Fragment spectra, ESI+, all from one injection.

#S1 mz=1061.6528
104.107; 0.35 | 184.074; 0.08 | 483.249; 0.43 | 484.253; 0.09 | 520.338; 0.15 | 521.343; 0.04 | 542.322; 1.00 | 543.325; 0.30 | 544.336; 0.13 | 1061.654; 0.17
Tentative composition C52H100N2NaO14P2+. Some main peaks are unassigned, so the spectrum may be mixed. RT = 382 s

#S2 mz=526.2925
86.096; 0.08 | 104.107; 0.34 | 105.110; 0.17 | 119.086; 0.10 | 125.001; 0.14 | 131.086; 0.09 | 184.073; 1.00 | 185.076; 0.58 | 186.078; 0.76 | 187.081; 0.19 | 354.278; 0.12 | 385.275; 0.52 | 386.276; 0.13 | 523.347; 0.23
The ion is C27H45NO7P+. RT = 379 s

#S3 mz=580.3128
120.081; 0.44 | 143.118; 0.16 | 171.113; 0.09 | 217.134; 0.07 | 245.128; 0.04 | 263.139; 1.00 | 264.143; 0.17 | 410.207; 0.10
No confident match or formula. RT = 275 s

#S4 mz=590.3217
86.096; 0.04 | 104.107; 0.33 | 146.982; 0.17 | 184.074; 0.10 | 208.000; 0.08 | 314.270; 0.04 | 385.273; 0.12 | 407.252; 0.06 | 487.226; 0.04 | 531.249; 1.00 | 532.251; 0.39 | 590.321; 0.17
A weak lead: LPC 22:6, C30H50NO7P, [M+Na]+. Estimated probability 0.63. RT = 383 s.
Annotated peaks: 86.096 C5H12N+ | 104.107 C5H14NO+ | 146.982 C2H5NaO4P+ | 314.270 C18H36NO3+ | 531.249 C27H41NaO7P+ (loss of C3H9N) | 590.321 C30H50NNaO7P+ precursor

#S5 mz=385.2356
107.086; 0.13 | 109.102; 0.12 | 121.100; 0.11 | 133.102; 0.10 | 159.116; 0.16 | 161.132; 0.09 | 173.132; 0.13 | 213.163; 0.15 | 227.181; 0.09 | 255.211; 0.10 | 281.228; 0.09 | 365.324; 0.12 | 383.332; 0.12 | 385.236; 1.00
Tentative composition C22H34NaO4+. Estimated probability 0.52. RT = 371 s.
Annotated peaks: 107.086 C8H11+ | 109.102 C8H13+ | 121.100 C9H13+ | 133.102 C10H13+ | 161.132 C12H17+ | 255.211 C19H27+ | 281.228 C21H29+ | 385.236 C22H34NaO4+ precursor

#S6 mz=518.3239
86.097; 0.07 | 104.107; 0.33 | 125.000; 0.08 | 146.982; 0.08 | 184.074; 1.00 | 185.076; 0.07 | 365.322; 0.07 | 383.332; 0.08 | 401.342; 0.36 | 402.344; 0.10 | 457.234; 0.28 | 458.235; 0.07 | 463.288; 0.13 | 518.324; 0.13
C26H49NO7P+; most likely C26H48NO7P as [M+H]+. No structure assigned. Class: Glycerophospholipids. Estimated probability 0.89. RT = 368 s.
Annotated peaks: 86.097 C5H12N+ | 104.107 C5H14NO+ | 125.000 C2H6O4P+ | 184.074 C5H15NO4P+ | 518.324 C26H49NO7P+ precursor

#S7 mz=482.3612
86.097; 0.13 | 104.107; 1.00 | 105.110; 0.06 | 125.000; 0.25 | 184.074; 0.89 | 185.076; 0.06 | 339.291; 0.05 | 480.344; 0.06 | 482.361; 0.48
Likely the lipid LPC O-16:0 (C24H52NO6P, [M+H]+). Estimated probability 0.75. RT = 403 s.
Annotated peaks: 86.097 C5H12N+ | 104.107 C5H14NO+ | 125.000 C2H6O4P+ | 184.074 C5H15NO4P+ | 339.291 C21H39O3+ | 482.361 C24H53NO6P+ precursor

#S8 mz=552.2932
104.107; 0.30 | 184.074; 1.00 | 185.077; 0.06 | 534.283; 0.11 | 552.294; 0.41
Mass differences fit H2O to 534.283. Low-mass fragments fit 104.107 C5H14NO+. Candidate ion formulas, none certain: C27H42N3O9+, score 0.24. RT = 284 s

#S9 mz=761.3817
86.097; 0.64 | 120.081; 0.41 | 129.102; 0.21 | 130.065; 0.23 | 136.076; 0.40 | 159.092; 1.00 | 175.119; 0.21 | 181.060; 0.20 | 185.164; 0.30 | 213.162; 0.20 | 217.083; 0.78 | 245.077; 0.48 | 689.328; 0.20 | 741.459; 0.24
Tentative composition C35H53N8O11+. This spectrum alone may not be enough to confirm it. Estimated probability 0.55. RT = 272 s.
Annotated peaks: 86.097 C5H12N+ | 130.065 C9H8N+ | 136.076 C8H10NO+ | 159.092 C10H11N2+ | 175.119 C6H15N4O2+ | 181.060 C8H9N2O3+ | 185.164 C10H21N2O+ | 245.077 C9H13N2O6+ | 689.328 C31H45N8O10+ (loss of C4H8O)

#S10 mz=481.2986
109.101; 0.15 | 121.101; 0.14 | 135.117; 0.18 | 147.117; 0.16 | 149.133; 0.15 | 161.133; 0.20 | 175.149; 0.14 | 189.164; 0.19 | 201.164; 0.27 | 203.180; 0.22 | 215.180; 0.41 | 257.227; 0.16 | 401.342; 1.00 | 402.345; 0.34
C27H45O5S+; most likely C27H48O7S as [M+H-2H2O]+. No structure assigned. Class: Steroids and steroid derivatives. Estimated probability 0.82. RT = 359 s.
Annotated peaks: 109.101 C8H13+ | 121.101 C9H13+ | 135.117 C10H15+ | 147.117 C11H15+ | 149.133 C11H17+ | 161.133 C12H17+ | 175.149 C13H19+ | 189.164 C14H21+ | 201.164 C15H21+ | 203.180 C15H23+ | 215.180 C16H23+ | 257.227 C19H29+ | 401.342 C27H45O2+ (loss of SO3)

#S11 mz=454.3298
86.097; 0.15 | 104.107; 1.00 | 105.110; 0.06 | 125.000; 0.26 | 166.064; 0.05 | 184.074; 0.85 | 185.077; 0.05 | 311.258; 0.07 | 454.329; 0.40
Likely the lipid LPC O-14:0 (C22H48NO6P, [M+H]+). Estimated probability 0.80. RT = 364 s.
Annotated peaks: 86.097 C5H12N+ | 104.107 C5H14NO+ | 125.000 C2H6O4P+ | 166.064 C5H13NO3P+ | 184.074 C5H15NO4P+ | 311.258 C19H35O3+ | 454.329 C22H49NO6P+ precursor

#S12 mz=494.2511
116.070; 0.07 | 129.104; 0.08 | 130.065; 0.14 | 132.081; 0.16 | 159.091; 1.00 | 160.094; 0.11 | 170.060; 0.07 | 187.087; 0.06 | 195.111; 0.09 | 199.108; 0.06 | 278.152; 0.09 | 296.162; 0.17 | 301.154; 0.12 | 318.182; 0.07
Low-mass fragments fit 159.091 C10H11N2+, 132.081 C9H10N+, 130.065 C9H8N+, 116.070 C5H10NO2+. RT = 275 s

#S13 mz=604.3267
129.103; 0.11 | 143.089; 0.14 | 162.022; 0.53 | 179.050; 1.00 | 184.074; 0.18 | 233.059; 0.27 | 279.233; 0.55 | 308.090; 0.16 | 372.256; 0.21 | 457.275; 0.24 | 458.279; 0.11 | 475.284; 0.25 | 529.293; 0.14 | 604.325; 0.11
C28H50N3O9S+; most likely C28H49N3O9S as [M+H]+. No structure assigned. Class: Carboxylic acids and derivatives. Estimated probability 0.83. RT = 310 s.
Possible structures for C28H49N3O9S [M+H]+ (probability): CCCCCCCC(=O)CC(CCCCCCCC(=O)O)SCC(NC(=O)CCC(N)C(=O)O)C(=O)NCC(=O)O (in silico): 7% | CCCCCCCC(CC(=O)CCCCCCCC(=O)O)SCC(NC(=O)CCC(N)C(=O)O)C(=O)NCC(=O)O (in silico): 4% | not listed: 89%
Annotated peaks: 143.089 C8H15S+ | 162.022 C5H8NO3S+ | 184.074 C4H14N3O3S+ | 279.233 C18H31O2+ | 372.256 C20H38NO3S+ | 457.275 C23H41N2O5S+ | 475.284 C23H43N2O6S+ | 529.293 C26H45N2O7S+ (loss of C2H5NO2) | 604.325 C28H50N3O9S+ precursor

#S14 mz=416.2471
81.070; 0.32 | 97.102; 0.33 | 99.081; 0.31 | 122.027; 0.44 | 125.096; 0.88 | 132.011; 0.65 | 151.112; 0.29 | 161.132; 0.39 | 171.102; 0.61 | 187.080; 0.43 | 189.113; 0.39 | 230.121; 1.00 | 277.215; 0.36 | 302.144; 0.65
Candidate ion formulas, none certain: C21H38NO5S+, score 0.64. The first would be C21H37NO5S as [M+H]+. Assuming C21H38NO5S+: assigned ions: 302.144 C14H24NO4S+, 277.215 C18H29O2+, 230.121 C11H20NO2S+, 189.113 C9H17O4+, 187.080 C9H15O2S+, 171.102 C9H15O3+, 161.132 C12H17+, 151.112 C10H15O+, 132.011 C4H6NO2S+, 125.096 C8H13O+, 122.027 C3H8NO2S+, 99.081 C6H11O+, 97.102 C7H13+, 81.070 C6H9+. RT = 301 s

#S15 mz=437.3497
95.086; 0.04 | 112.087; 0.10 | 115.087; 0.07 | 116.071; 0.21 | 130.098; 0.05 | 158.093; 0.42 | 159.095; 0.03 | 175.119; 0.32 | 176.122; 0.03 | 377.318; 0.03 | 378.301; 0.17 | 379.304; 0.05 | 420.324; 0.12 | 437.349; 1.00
A weak lead: FA 18:2 amide of arginine, C24H44N4O3, [M+H]+. Estimated probability 0.51. RT = 350 s.
Annotated peaks: 95.086 C7H11+ | 112.087 C5H10N3+ | 115.087 C5H11N2O+ | 116.071 C5H10NO2+ | 130.098 C5H12N3O+ | 158.093 C6H12N3O2+ | 175.119 C6H15N4O2+ | 377.318 C23H41N2O2+ (loss of CH4N2O) | 378.301 C23H40NO3+ (loss of CH5N3) | 420.324 C24H42N3O3+ (loss of NH3) | 437.349 C24H45N4O3+ precursor

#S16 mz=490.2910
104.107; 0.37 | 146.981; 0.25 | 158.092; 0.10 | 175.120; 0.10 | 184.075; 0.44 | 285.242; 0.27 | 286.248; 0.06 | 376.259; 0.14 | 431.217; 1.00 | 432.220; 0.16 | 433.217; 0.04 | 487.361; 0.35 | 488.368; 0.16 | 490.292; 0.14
A weak lead: LPC 14:0, C22H46NO7P, [M+Na]+. Estimated probability 0.67. RT = 358 s.
Annotated peaks: 104.107 C5H14NO+ | 285.242 C17H33O3+ | 376.259 C17H40NNaO4P+ | 431.217 C19H37NaO7P+ (loss of C3H9N) | 490.292 C22H46NNaO7P+ precursor

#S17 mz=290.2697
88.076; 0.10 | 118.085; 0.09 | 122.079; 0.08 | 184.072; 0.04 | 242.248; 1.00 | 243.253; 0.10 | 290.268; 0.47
C16H36NO3+; most likely C16H35NO3 as [M+H]+. No structure assigned. Class: Organonitrogen compounds. Estimated probability 0.81. RT = 316 s.
Possible structures for C16H35NO3 [M+H]+ (probability): N,N-bis(2-hydroxyethyl)dodecan-1-amine oxide, CCCCCCCCCCCC[N+]([O-])(CCO)CCO: 46% | not listed: 54%
Annotated peaks: 88.076 C4H10NO+ | 242.248 C15H32NO+ (loss of CH4O2) | 290.268 C16H36NO3+ precursor

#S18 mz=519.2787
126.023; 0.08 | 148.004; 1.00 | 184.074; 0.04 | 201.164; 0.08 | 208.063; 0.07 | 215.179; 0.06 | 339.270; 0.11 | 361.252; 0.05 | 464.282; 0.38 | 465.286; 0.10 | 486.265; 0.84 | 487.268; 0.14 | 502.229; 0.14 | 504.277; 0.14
Tentative composition C27H44NaO6S+. Another ion of the same compound would help confirm this. Some main peaks are unassigned, so the spectrum may be mixed. RT = 321 s

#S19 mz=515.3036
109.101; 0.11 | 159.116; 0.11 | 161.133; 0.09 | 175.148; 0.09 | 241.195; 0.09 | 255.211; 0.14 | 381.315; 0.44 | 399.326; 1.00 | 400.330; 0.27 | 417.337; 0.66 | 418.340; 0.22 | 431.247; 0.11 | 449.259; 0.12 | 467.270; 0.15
C27H47O7S+; most likely C27H46O7S as [M+H]+. No structure assigned. RT = 340 s

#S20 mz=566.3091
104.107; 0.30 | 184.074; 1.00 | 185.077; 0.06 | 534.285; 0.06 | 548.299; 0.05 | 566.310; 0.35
Tentative composition C26H49NO10P+. Estimated probability 0.63. RT = 306 s.
Annotated peaks: 104.107 C5H14NO+ | 184.074 C5H15NO4P+ | 534.285 C25H45NO9P+ (loss of CH4O) | 548.299 C26H47NO9P+ (loss of H2O) | 566.310 C26H49NO10P+ precursor

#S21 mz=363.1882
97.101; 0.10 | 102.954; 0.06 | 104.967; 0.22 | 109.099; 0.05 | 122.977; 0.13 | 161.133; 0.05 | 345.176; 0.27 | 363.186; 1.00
Mass differences fit H2O to 345.176. Low-mass fragments fit 161.133 C12H17+, 97.101 C7H13+. RT = 308 s

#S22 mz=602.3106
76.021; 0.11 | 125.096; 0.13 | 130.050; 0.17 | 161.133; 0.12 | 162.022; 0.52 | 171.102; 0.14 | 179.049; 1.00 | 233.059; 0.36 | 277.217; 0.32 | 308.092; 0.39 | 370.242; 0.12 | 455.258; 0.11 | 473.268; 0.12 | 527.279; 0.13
C28H48N3O9S+; most likely C28H47N3O9S as [M+H]+. No structure assigned. Class: Carboxylic acids and derivatives. Estimated probability 0.88. RT = 300 s.
Possible structures for C28H47N3O9S [M+H]+ (probability): CCCCCC(=O)CC(C=CCCCCCCCC(=O)O)SCC(NC(=O)CCC(N)C(=O)O)C(=O)NCC(=O)O (in silico): 19% | not listed: 81%
Annotated peaks: 76.021 C2H6NS+ | 125.096 C8H13O+ | 130.050 C5H8NO3+ | 161.133 C12H17+ | 162.022 C5H8NO3S+ | 171.102 C9H15O3+ | 277.217 C18H29O2+ | 370.242 C20H36NO3S+ | 455.258 C23H39N2O5S+ | 473.268 C23H41N2O6S+ | 527.279 C26H43N2O7S+ (loss of C2H5NO2)

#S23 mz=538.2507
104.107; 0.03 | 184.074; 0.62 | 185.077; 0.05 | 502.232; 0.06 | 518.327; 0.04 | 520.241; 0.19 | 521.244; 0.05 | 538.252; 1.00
Mass differences fit H2O to 520.241. Candidate ion formulas, none certain: C27H37N3NaO7+, score 0.12. RT = 320 s

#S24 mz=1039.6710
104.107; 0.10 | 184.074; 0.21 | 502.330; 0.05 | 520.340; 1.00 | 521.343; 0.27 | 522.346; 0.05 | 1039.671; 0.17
Tentative composition C52H101N2O14P2+. Some main peaks are unassigned, so the spectrum may be mixed. RT = 378 s

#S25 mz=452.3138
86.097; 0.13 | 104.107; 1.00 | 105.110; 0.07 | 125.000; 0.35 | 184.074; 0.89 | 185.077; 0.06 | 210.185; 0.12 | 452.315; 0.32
A weak lead: LPC O-14:1, C22H46NO6P, [M+H]+. Estimated probability 0.57. RT = 352 s.
Annotated peaks: 86.097 C5H12N+ | 104.107 C5H14NO+ | 125.000 C2H6O4P+ | 184.074 C5H15NO4P+ | 210.185 C13H24NO+ | 452.315 C22H47NO6P+ precursor

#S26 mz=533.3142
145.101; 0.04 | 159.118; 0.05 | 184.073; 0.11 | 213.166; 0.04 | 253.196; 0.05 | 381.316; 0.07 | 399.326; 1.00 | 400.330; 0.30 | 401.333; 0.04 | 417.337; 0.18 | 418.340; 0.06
The ion is C27H49O8S+. RT = 328 s

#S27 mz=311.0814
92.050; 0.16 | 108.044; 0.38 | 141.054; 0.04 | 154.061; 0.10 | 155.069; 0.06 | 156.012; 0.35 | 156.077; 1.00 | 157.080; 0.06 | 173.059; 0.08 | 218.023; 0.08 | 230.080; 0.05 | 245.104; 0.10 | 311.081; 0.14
Likely Sulfadimethoxine, COc1cc(NS(=O)(=O)c2ccc(N)cc2)nc(OC)n1 (C12H14N4O4S, [M+H]+). Class: Benzene and substituted derivatives. Estimated probability 0.79. RT = 282 s.
Possible structures for C12H14N4O4S [M+H]+ (probability): Sulfadimethoxine, COc1cc(NS(=O)(=O)c2ccc(N)cc2)nc(OC)n1: 79% | sulphamoprine, COc1cc(OC)nc(NS(=O)(=O)c2ccc(N)cc2)n1: 9% | Sulfadoxine, COc1ncnc(NS(=O)(=O)c2ccc(N)cc2)c1OC: 5% | not listed: 7%
Annotated peaks: 92.050 C6H6N+ (*c1ccc(N)cc1) | 108.044 C6H6NO+ | 154.061 C6H8N3O2+ (*Nc1cc(OC)nc(OC)n1) | 156.012 C6H6NO2S+ (*S(=O)(=O)c1ccc(N)cc1) | 156.077 C6H10N3O2+ (*Nc1cc(OC)nc(OC)n1) | 218.023 C6H8N3O4S+ (*S(=O)(=O)Nc1cc(OC)nc(OC)n1) | 245.104 C12H13N4O2+ (loss of H2O2S) | 311.081 C12H15N4O4S+ precursor

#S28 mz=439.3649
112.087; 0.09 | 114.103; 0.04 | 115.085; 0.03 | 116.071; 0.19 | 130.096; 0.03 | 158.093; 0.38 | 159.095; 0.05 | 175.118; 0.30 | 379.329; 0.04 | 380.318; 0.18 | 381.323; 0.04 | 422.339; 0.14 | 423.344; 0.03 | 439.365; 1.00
A weak lead: FA 18:1 amide of arginine, C24H46N4O3, [M+H]+. Estimated probability 0.51. RT = 368 s.
Annotated peaks: 112.087 C5H10N3+ | 114.103 C5H12N3+ | 116.071 C5H10NO2+ | 158.093 C6H12N3O2+ | 175.118 C6H15N4O2+ | 380.318 C23H42NO3+ (loss of CH5N3) | 422.339 C24H44N3O3+ (loss of NH3) | 439.365 C24H47N4O3+ precursor

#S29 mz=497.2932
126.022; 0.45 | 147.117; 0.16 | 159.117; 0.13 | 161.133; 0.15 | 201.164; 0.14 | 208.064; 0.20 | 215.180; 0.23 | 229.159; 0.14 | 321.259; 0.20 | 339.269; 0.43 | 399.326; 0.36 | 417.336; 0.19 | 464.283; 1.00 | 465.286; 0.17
The ion is C27H45O6S+. Class: Steroids and steroid derivatives. A better scan would help confirm this. Estimated probability 0.95. RT = 326 s.
Annotated peaks: 147.117 C11H15+ | 159.117 C12H15+ | 161.133 C12H17+ | 201.164 C15H21+ | 215.180 C16H23+ | 229.159 C16H21O+ | 321.259 C24H33+ | 339.269 C24H35O+ | 399.326 C27H43O2+ (loss of H2O4S) | 417.336 C27H45O3+ (loss of SO3)

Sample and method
Source: Kyphosus
MS platform: maXis
Study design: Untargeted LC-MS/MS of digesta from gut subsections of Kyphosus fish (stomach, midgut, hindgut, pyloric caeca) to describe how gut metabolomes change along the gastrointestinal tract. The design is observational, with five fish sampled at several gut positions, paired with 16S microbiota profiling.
Preparation in this study: Digesta homogenized in 50% MeOH/H2O (1:20 w/v), extracted at 4 C, dried, reconstituted with sulfadimethoxine internal standard. Kinetex polar C18 column, water/acetonitrile with 0.1% formic acid, Bruker maXis HD qToF, ESI positive, DDA.
Material: gut digesta
Extract: 50% MeOH/H2O
Method: polar C18, ESI positive, DDA, maXis HD
Gut section: midgut 1
Dataset: Fishgut Samples from Kona June 2019
